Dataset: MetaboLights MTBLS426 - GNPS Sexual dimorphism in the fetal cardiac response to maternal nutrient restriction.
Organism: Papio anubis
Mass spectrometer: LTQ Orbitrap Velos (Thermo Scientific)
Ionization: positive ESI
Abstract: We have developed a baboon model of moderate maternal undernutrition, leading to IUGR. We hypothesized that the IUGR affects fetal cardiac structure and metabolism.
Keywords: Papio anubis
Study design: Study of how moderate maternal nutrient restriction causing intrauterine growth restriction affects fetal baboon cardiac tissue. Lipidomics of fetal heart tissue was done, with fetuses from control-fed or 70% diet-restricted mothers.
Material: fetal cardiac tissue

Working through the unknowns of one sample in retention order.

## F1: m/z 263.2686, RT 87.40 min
132.138[100] C7H18NO+
146.154[2]
179.026[2]
205.006[7]
220.975[9]
222.977[36]
245.226[3]
Interpretation: Ion formula probably C14H35N2O2+. Estimated probability 0.81.

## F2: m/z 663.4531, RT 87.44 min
439.203[16] C26H32O4P+
495.265[100] C30H40O4P+
551.327[54] C34H48O4P+
607.390[13] C38H56O4P+ (C4H8 lost)
Interpretation: Likely Tris(2,4-di-tert-butylphenyl)phosphate, CC(C)(C)c1ccc(OP(=O)(Oc2ccc(C(C)(C)C)cc2C(C)(C)C)Oc2ccc(C(C)(C)C)cc2C(C)(C)C)c(C(C)(C)C)c1 (C42H63O4P, [M+H]+). Class: Organic phosphoric acids and derivatives. Estimated probability 0.80.
Ranked candidates for C42H63O4P [M+H]+: Tris(2,4-di-tert-butylphenyl)phosphate, CC(C)(C)c1ccc(OP(=O)(Oc2ccc(C(C)(C)C)cc2C(C)(C)C)Oc2ccc(C(C)(C)C)cc2C(C)(C)C)c(C(C)(C)C)c1 (0.80); tris(3,5-ditert-butylphenyl) phosphate, CC(C)(C)c1cc(OP(=O)(Oc2cc(C(C)(C)C)cc(C(C)(C)C)c2)Oc2cc(C(C)(C)C)cc(C(C)(C)C)c2)cc(C(C)(C)C)c1 (0.04); not listed (0.16)

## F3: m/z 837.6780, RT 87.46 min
146.982[33] C2H5NaO4P+
184.073[13]
392.391[3]
614.620[8]
632.633[2]
654.614[100]
778.610[6] C44H86NNaO6P+ (C3H9N lost)
Interpretation: Likely the lipid SM 42:1;O2 (C47H95N2O6P, [M+Na]+). Estimated probability 0.81.

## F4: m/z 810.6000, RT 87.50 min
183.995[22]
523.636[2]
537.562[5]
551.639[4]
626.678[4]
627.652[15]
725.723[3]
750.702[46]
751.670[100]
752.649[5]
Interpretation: Ion formula probably C46H85NO8P+. Some main peaks are unassigned, so the spectrum may be mixed.

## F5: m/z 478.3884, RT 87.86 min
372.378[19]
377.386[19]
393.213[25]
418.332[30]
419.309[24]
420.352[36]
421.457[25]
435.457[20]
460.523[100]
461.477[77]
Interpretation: Ion formula probably C29H52NO4+. Some main peaks are unassigned, so the spectrum may be mixed.

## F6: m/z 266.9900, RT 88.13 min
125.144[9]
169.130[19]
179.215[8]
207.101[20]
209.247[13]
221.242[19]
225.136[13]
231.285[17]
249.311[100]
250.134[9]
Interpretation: Reads as inorganic or metal-containing ion. This scan alone may not settle the call. Estimated probability 0.78.

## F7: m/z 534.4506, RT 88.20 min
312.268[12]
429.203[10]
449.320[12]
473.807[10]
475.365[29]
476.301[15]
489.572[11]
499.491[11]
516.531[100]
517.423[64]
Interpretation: Ion formula probably C33H60NO4+. Some main peaks are unassigned, so the spectrum may be mixed.

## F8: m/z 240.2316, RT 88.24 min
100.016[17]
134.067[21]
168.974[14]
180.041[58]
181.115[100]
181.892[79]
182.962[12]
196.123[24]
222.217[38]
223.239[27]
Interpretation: Ion formula probably C15H30NO+. Some main peaks are unassigned, so the spectrum may be mixed.

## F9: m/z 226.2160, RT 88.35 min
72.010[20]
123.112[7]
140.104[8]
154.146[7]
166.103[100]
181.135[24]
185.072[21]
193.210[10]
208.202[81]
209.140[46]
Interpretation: Ion formula probably C14H28NO+. This scan alone may not settle the call. Some main peaks are unassigned, so the spectrum may be mixed.

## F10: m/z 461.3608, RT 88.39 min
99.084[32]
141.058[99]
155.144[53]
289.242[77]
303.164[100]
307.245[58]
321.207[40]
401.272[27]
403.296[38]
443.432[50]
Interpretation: The ion is C29H49O4+. This scan alone may not settle the call. Some main peaks are unassigned, so the spectrum may be mixed.

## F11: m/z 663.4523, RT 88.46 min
439.203[15] C26H32O4P+
495.265[100] C30H40O4P+
551.328[56] C34H48O4P+
607.390[12] C38H56O4P+ (C4H8 lost)
Interpretation: Likely Tris(2,4-di-tert-butylphenyl)phosphate, CC(C)(C)c1ccc(OP(=O)(Oc2ccc(C(C)(C)C)cc2C(C)(C)C)Oc2ccc(C(C)(C)C)cc2C(C)(C)C)c(C(C)(C)C)c1 (C42H63O4P, [M+H]+). Estimated probability 0.80.
Ranked candidates for C42H63O4P [M+H]+: Tris(2,4-di-tert-butylphenyl)phosphate, CC(C)(C)c1ccc(OP(=O)(Oc2ccc(C(C)(C)C)cc2C(C)(C)C)Oc2ccc(C(C)(C)C)cc2C(C)(C)C)c(C(C)(C)C)c1 (0.80); tris(3,5-ditert-butylphenyl) phosphate, CC(C)(C)c1cc(OP(=O)(Oc2cc(C(C)(C)C)cc(C(C)(C)C)c2)Oc2cc(C(C)(C)C)cc(C(C)(C)C)c2)cc(C(C)(C)C)c1 (0.04); not listed (0.16)

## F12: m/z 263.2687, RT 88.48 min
132.138[100] C7H18NO+
205.006[6]
220.975[10]
222.977[33]
Interpretation: Ion formula probably C14H35N2O2+. Estimated probability 0.81.

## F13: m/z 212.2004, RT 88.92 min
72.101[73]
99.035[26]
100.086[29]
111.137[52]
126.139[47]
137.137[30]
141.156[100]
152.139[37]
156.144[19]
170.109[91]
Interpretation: Ion formula probably C13H26NO+. This scan alone may not settle the call. Some main peaks are unassigned, so the spectrum may be mixed.

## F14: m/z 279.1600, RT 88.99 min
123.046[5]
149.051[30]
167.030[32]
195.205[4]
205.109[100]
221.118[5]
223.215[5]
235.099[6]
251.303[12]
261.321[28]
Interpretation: Ion formula probably C16H23O4+. This scan alone may not settle the call. Some main peaks are unassigned, so the spectrum may be mixed.

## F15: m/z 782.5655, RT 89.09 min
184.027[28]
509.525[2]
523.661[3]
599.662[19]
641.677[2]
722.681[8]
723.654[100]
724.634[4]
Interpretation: Ion formula probably C44H81NO8P+. This scan alone may not settle the call. Some main peaks are unassigned, so the spectrum may be mixed.

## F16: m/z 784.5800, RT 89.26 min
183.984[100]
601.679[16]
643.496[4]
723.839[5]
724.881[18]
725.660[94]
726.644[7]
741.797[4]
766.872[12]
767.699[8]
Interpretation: Ion formula probably C44H83NO8P+. This scan alone may not settle the call. Some main peaks are unassigned, so the spectrum may be mixed.

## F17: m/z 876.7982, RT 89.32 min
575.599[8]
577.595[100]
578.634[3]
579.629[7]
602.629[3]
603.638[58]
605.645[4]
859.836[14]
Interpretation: The ion is C55H106NO6+. This scan alone may not settle the call.

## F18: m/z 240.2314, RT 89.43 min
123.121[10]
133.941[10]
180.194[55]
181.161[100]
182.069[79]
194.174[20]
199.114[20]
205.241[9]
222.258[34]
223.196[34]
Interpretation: Ion formula probably C15H30NO+. Some main peaks are unassigned, so the spectrum may be mixed.

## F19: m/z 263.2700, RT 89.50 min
132.138[100] C7H18NO+
138.000[2]
146.154[2]
205.006[7]
220.975[10]
222.977[36]
245.226[3]
Interpretation: Ion formula probably C14H35N2O2+. Estimated probability 0.81.

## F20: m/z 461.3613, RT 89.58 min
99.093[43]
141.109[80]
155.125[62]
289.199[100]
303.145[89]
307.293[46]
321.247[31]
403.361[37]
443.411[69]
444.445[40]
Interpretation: Ion formula probably C29H49O4+. This scan alone may not settle the call. Some main peaks are unassigned, so the spectrum may be mixed.

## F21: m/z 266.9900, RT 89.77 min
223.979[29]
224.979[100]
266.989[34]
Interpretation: Reads as inorganic or metal-containing ion. Estimated probability 0.80.

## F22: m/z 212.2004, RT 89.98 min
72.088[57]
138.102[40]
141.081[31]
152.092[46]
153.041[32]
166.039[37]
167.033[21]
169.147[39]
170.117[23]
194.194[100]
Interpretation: Ion formula probably C13H26NO+. Some main peaks are unassigned, so the spectrum may be mixed.
